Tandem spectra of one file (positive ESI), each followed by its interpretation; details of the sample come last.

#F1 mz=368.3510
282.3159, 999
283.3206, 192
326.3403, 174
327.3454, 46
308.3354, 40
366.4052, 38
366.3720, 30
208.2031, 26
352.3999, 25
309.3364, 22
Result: The ion is C23H46NO2+. A better scan would help confirm this. tR 540 s.
Annotated peaks: 282.3159 C19H40N+ (loss of C4H6O2)

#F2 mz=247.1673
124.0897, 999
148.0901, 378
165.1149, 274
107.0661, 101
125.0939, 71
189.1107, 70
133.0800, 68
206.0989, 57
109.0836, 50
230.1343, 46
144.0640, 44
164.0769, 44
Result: The ion is C12H19N6+. A better scan would help confirm this. Much of the strong signal is not assigned to this ion. tR 515 s.

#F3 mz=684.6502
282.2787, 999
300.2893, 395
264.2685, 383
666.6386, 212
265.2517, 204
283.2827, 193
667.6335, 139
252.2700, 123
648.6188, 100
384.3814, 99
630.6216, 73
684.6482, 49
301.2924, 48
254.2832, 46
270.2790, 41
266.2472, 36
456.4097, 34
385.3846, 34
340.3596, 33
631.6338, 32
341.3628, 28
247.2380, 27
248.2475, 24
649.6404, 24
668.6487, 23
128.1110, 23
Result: A weak lead: Cer 42:0;O4, C42H85NO5, [M+H]+. tR 547 s.
Annotated peaks: 252.2700 C17H34N+; 264.2685 C18H34N+; 270.2790 C17H36NO+; 282.2787 C18H36NO+; 300.2893 C18H38NO2+; 630.6216 C42H80NO2+ (loss of 3 H2O); 666.6386 C42H84NO4+ (loss of H2O); 684.6482 precursor

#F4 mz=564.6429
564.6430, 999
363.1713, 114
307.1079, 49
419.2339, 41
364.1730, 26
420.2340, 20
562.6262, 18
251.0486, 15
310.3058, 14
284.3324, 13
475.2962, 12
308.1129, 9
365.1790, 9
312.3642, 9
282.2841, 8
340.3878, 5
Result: Ion formula probably C39H82N+. A better scan would help confirm this. tR 530 s.

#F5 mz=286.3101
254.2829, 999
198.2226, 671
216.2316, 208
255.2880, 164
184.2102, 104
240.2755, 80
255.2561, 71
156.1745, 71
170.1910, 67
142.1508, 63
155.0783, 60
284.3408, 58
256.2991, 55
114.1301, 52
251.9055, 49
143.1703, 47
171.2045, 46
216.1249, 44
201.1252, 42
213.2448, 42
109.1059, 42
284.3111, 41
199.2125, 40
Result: The ion is C18H40NO+. A better scan would help confirm this. tR 547 s.

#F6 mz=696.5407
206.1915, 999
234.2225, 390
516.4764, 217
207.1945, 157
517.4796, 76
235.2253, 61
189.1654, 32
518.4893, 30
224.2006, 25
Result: A weak lead: HexCer 34:3;O2, C40H73NO8, [M+H]+. tR 521 s.
Annotated peaks: 206.1915 C14H24N+; 234.2225 C16H28N+

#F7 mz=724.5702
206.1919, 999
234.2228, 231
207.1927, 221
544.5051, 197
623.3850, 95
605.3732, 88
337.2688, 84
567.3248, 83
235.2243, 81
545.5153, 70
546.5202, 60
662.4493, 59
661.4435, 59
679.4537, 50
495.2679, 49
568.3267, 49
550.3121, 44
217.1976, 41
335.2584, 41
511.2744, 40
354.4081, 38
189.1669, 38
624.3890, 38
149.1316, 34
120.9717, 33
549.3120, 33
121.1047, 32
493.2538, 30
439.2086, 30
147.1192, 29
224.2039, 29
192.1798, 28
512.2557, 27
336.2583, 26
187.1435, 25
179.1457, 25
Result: A weak lead: HexCer 36:3;O2, C42H77NO8, [M+H]+. tR 551 s.
Annotated peaks: 206.1919 C14H24N+; 217.1976 C16H25+; 234.2228 C16H28N+; 335.2584 C21H35O3+; 544.5051 C40H64+•; 545.5153 C33H69O5+ (loss of C9H9NO3)

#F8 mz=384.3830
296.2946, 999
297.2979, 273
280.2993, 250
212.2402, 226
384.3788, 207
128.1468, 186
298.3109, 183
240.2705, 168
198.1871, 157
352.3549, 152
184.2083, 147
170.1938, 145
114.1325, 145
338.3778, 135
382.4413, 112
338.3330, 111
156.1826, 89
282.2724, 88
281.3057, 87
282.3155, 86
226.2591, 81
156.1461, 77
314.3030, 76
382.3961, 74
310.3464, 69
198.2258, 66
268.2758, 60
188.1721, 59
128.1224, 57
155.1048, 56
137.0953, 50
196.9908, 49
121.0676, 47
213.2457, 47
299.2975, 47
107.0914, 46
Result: Ion formula probably C24H50NO2+. tR 540 s.

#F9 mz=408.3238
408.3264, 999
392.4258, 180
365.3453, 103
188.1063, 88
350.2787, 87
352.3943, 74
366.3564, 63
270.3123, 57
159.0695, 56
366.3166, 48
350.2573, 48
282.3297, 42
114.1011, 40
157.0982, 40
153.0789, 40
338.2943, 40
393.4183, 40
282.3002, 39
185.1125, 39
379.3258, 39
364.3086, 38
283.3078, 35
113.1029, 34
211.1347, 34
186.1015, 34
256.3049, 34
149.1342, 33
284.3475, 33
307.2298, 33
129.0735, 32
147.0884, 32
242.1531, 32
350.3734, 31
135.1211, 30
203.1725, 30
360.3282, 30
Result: Losses from the precursor: C2H2O to 366.3166. Low-mass fragments fit 149.1342 C11H17+. No formula scored well. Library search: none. tR 519 s.

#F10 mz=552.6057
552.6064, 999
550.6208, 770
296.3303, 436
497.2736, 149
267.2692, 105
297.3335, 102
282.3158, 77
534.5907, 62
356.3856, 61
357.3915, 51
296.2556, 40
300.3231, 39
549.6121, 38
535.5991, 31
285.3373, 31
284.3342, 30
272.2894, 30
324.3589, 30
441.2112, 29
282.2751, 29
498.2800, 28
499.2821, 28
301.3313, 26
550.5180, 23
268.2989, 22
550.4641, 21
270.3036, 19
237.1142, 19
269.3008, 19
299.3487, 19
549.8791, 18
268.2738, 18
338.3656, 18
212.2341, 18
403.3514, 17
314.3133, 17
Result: Ion formula probably C37H78NO+. tR 539 s.

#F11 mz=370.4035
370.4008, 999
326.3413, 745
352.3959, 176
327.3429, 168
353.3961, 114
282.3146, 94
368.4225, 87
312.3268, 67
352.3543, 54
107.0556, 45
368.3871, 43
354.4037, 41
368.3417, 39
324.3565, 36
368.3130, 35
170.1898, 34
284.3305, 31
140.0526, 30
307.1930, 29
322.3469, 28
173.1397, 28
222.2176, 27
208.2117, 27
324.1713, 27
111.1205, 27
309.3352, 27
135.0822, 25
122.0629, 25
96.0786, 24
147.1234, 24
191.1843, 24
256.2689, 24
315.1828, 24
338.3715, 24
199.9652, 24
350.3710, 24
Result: Losses from the precursor: H2O to 352.3959. Ranked ion formulas (unconfirmed): C24H52NO+ (32% of fragment height). Top candidate: [M+H]+ of C24H51NO. If C24H52NO+: fragment formulas: 352.3959 C24H50N+, 326.3413 C21H44NO+, 312.3268 C20H42NO+. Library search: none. tR 523 s.

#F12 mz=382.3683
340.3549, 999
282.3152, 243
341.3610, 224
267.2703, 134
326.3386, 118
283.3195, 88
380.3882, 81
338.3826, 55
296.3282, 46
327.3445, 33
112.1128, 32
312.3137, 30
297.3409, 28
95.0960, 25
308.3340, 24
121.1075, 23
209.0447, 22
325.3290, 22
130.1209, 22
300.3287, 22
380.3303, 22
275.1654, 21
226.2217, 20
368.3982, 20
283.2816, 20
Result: Ion formula probably C24H48NO2+. A better scan would help confirm this. tR 558 s.

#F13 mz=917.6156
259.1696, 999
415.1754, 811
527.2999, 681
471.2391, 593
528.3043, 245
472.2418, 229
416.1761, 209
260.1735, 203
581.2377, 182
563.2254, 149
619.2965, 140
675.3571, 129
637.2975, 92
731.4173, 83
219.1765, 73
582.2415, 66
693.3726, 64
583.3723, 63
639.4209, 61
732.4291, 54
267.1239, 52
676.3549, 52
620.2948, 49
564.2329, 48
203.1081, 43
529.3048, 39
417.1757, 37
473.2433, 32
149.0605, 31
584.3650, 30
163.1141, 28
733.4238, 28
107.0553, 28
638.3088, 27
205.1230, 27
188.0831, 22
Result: [M+H]+ of C56H84O10, probably CC(C)(C)c1cc(CCC(=O)OCC(CO)(COC(=O)CCc2cc(C(C)(C)C)c(O)c(C(C)(C)C)c2)COC(=O)CCc2cc(C(C)(C)C)c(O)c(C(C)(C)C)c2)cc(C(C)(C)C)c1O. tR 520 s.
Structure candidates for C56H84O10 [M+H]+, most likely first: CC(C)(C)c1cc(CCC(=O)OCC(CO)(COC(=O)CCc2cc(C(C)(C)C)c(O)c(C(C)(C)C)c2)COC(=O)CCc2cc(C(C)(C)C)c(O)c(C(C)(C)C)c2)cc(C(C)(C)C)c1O, p=0.73; something else, p=0.27
Annotated peaks: 203.1081 C13H15O2+; 219.1765 C15H23O+ (piece *Cc1cc(C(C)(C)C)c(O)c(C(C)(C)C)c1); 259.1696 C17H23O2+; 267.1239 C14H19O5+; 415.1754 C23H27O7+; 471.2391 C27H35O7+; 527.2999 C31H43O7+; 581.2377 C32H37O10+; 619.2965 C36H43O9+; 675.3571 C40H51O9+; 731.4173 C44H59O9+ (loss of C12H26O)

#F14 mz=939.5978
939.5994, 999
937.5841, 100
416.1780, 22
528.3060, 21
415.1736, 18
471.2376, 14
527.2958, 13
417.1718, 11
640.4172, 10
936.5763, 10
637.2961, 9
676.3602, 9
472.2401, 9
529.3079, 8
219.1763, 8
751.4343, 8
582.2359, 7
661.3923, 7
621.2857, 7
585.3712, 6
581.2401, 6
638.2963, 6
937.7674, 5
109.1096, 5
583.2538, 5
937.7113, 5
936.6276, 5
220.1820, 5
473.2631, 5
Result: Ion formula probably C56H84NaO10+. Another ion of the same compound would help confirm this. tR 520 s.

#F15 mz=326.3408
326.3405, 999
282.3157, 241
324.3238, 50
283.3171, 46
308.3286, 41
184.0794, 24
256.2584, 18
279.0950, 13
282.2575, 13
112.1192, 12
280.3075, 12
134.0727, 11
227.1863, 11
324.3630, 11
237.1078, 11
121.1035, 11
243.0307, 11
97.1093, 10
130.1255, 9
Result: Ranked ion formulas (unconfirmed): C21H44NO+ (22% of fragment height). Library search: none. tR 542 s.

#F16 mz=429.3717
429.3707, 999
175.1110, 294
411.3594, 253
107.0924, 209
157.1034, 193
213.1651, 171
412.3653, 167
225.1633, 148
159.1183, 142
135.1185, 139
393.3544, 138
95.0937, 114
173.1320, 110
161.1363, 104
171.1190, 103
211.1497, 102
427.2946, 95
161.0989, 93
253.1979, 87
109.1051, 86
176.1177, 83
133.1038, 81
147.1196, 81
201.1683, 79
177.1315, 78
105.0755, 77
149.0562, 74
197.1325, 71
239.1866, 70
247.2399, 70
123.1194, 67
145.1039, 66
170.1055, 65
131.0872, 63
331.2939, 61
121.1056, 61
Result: Losses from the precursor: 2 H2O to 393.3544. Low-mass fragments fit 159.1183 C12H15+, 135.1185 C10H15+, 131.0872 C10H11+. No formula scored well. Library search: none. tR 515 s.

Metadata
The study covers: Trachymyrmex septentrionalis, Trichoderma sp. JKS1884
Acquired on: maXis
Time: day 4
Treatment: Trichoderma sp. JKS1884
Extract: dichloromethane:methanol 2:1
Material: ants
Dataset: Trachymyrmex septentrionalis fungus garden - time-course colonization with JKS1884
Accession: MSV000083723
